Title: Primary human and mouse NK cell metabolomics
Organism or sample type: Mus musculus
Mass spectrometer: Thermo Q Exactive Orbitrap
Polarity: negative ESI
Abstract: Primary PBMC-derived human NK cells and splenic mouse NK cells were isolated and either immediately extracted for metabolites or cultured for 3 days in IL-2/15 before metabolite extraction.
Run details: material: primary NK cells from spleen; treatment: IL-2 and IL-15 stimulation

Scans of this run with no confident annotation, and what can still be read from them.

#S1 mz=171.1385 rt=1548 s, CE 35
	{171.1385, 100} (precursor)
	{96.9591, 22}
	{127.0758, 20} (C7H11O2- loss of C3H8)
	{153.0910, 7}
	{111.0804, 7} (C7H11O- loss of C3H8O)
	{127.1123, 4} (C8H15O- loss of C2H4O)
	{125.0964, 3} (C8H13O- loss of C2H6O)
	{99.0803, 3} (C6H11O- loss of C4H8O)
	{85.0287, 3} (C4H5O2- loss of C6H14)
	{59.0128, 3} (C2H3O2-)
	{158.0154, 3}
	{149.1345, 3}
	{60.9708, 2}
	{52.0231, 2}
Annotation?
Tentative composition C10H19O2-. The spectrum may be mixed.

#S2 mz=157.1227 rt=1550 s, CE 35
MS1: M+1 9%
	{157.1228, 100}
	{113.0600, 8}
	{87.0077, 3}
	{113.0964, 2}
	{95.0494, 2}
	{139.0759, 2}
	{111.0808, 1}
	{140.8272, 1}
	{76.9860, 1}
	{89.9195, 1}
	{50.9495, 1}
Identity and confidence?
Losses from the precursor: C2H6O to 111.0808.

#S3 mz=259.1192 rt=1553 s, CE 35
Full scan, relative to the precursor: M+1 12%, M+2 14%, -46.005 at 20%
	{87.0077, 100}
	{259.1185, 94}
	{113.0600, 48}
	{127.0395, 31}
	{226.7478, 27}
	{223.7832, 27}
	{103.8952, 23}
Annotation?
Candidate ion formulas, none certain: C12H19O6- (score 0.64, explains 60%). If C12H19O6-: peaks explained: 127.0395 C6H7O3-, 113.0600 C6H9O2-, 87.0077 C3H3O3-. Losses from the precursor: C6H10O4 to 113.0600.

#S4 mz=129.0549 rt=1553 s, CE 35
	{129.0549, 100} (precursor)
	{111.0442, 69} (C6H7O2- loss of H2O)
	{58.9927, 46}
	{85.0648, 35} (C5H9O- loss of CO2)
	{68.9945, 21}
	{59.0127, 19} (C2H3O2- loss of C4H6O)
	{83.0491, 17} (C5H7O- loss of CH2O2)
	{85.0285, 11} (C4H5O2- loss of C2H4O)
	{84.0061, 6}
What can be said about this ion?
Tentative composition C6H9O3-. The spectrum may be mixed.

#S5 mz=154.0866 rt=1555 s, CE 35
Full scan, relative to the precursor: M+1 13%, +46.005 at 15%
	{154.0868, 100} (precursor)
	{111.0442, 21} (C6H7O2- loss of C2H5N)
	{91.0781, 17}
	{127.0251, 9}
	{69.0585, 8}
Best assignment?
Tentative composition C8H12NO2-.

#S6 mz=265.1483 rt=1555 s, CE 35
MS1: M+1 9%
	{96.9592, 100} (HO4S-)
	{265.1476, 79} (precursor)
	{91.0748, 7}
	{53.0040, 5} (C3HO-)
	{52.9341, 5}
Identity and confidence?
Tentative composition C12H25O4S-.
Structure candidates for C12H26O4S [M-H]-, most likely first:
  Dodecyl sulfate, CCCCCCCCCCCCOS(=O)(=O)O (30%)
  something else (70%)

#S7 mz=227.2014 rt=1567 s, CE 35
	{227.2020, 100} (precursor)
	{91.0774, 8} (C4H11O2-)
	{73.0286, 8} (C3H5O2-)
	{201.0198, 3}
	{103.8872, 3}
	{129.0027, 3}
What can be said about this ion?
Tentative composition C14H27O2-. The spectrum may be mixed.

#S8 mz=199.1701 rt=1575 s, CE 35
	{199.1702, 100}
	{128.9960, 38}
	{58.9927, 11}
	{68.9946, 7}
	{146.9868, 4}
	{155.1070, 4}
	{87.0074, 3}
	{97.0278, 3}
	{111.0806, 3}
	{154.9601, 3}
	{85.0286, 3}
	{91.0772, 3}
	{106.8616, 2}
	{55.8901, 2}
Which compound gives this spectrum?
Low-mass fragments fit 91.0772 C4H11O2-. The spectrum may be mixed.

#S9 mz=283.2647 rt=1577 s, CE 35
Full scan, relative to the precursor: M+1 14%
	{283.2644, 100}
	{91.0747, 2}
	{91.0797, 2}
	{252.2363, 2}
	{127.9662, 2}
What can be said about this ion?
Tentative composition C18H35O2-.

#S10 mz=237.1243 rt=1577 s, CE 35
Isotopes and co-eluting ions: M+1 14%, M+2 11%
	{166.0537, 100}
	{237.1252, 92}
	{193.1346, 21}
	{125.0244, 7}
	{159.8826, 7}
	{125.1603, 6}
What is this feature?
Candidate ion formulas, none certain: C12H17N2O3- (score 0.83, explains 77%). Top candidate: [M-H]- of C12H18N2O3. If C12H17N2O3-: assigned ions: 193.1346 C11H17N2O-, 125.0244 C6H5O3-. Losses from the precursor: CO2 to 193.1346.

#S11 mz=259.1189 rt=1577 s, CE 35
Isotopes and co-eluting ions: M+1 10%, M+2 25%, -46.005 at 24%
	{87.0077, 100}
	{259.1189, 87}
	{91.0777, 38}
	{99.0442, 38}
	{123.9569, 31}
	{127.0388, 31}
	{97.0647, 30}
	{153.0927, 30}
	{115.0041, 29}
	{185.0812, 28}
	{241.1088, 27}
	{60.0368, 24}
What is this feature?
Losses from the precursor: H2O to 241.1088, C6H10O5 to 97.0647. Low-mass fragments fit 115.0041 C4H3O4-, 91.0777 C4H11O2-, 87.0077 C3H3O3-.

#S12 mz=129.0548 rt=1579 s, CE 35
	{129.0549, 100} (precursor)
	{111.0442, 63} (C6H7O2- loss of H2O)
	{58.9927, 52}
	{68.9948, 40}
	{85.0649, 38} (C5H9O- loss of CO2)
	{59.0127, 21} (C2H3O2- loss of C4H6O)
	{83.0490, 17} (C5H7O- loss of CH2O2)
	{57.0334, 16} (C3H5O- loss of C3H4O2)
	{85.0286, 13} (C4H5O2- loss of C2H4O)
	{73.0286, 11} (C3H5O2- loss of C3H4O)
What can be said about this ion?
Tentative composition C6H9O3-. The spectrum may be mixed.

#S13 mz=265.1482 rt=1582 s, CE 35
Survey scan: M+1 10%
	{265.1483, 100} (precursor)
	{96.9592, 86} (HO4S-)
	{166.0534, 13}
	{91.0765, 10} (C4H11O2-)
	{243.7785, 7}
	{194.9252, 7}
	{210.8802, 7}
	{239.1219, 6}
What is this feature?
Tentative composition C12H25O4S-.
Structure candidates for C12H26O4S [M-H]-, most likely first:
  Dodecyl sulfate, CCCCCCCCCCCCOS(=O)(=O)O (50%)
  something else (50%)

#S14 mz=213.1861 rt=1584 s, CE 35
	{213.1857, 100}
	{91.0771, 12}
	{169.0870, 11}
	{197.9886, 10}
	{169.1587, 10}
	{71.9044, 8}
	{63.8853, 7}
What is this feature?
Tentative composition C13H25O2-. The spectrum may be mixed.

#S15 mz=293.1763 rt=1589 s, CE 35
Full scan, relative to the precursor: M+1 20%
	{236.1057, 100}
	{221.1548, 97} (C14H21O2- loss of C3H4O2)
	{220.1470, 50}
	{193.1591, 16} (C13H21O-)
	{207.1387, 12} (C13H19O2- loss of C4H6O2)
	{71.0126, 9} (C3H3O2-)
	{192.1153, 7}
	{127.0754, 6} (C7H11O2-)
	{91.0761, 6} (C4H11O2-)
	{143.0706, 5} (C7H11O3-)
	{283.8765, 5}
	{235.1349, 5} (C14H19O3- loss of C3H6O)
	{276.9364, 4}
	{170.9538, 4}
What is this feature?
Tentatively CC(C)(C)C1=CC(O)(CCC(=O)O)C=C(C(C)(C)C)C1=O or a related isomer (C17H26O4, [M-H]-).
Structure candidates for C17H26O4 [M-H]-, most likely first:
  CC(C)(C)C1=CC(O)(CCC(=O)O)C=C(C(C)(C)C)C1=O (33%)
  2-(3,5-ditert-butyl-4-hydroxyphenoxy)propanoic acid, CC(Oc1cc(C(C)(C)C)c(O)c(C(C)(C)C)c1)C(=O)O (10%)
  something else (57%)

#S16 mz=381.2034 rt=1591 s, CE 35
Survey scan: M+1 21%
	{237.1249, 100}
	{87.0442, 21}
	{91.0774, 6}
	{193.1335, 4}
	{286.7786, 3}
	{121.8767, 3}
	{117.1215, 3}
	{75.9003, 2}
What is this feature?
Candidate ion formulas, none certain: C19H29N2O6- (score 0.27, explains 74%). Low-mass fragments fit 91.0774 C4H11O2-, 87.0442 C4H7O2-.

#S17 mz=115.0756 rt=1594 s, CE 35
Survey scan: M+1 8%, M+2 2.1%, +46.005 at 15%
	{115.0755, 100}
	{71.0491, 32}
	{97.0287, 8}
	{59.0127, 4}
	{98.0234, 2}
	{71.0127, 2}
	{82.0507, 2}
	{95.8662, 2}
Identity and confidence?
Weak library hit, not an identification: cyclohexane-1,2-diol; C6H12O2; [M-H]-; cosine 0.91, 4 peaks. Candidate ion formulas, none certain: C6H11O2- (score 0.62, explains 56%). Top candidate: [M-H]- of C6H12O2. If C6H11O2-: peaks explained: 71.0491 C4H7O-, 71.0127 C3H3O2-, 59.0127 C2H3O2-. Losses from the precursor: C4H8 to 59.0127.

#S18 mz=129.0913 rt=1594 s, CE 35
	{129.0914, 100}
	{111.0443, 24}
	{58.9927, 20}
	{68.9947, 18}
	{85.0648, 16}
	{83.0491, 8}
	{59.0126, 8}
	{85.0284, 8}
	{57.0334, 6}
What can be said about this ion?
C7H13O2-; most likely C7H14O2 as [M-H]-. No structure assigned. The spectrum may be mixed.

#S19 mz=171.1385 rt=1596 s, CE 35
	{171.1385, 100} (precursor)
	{96.9591, 21}
	{127.0756, 21} (C7H11O2- loss of C3H8)
	{153.0912, 8}
	{111.0804, 8} (C7H11O- loss of C3H8O)
	{127.1119, 6} (C8H15O- loss of C2H4O)
	{109.0648, 2} (C7H9O- loss of C3H10O)
	{86.0095, 2}
	{59.0127, 2} (C2H3O2-)
	{54.0404, 2}
Annotation?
Tentative composition C10H19O2-. The spectrum may be mixed.
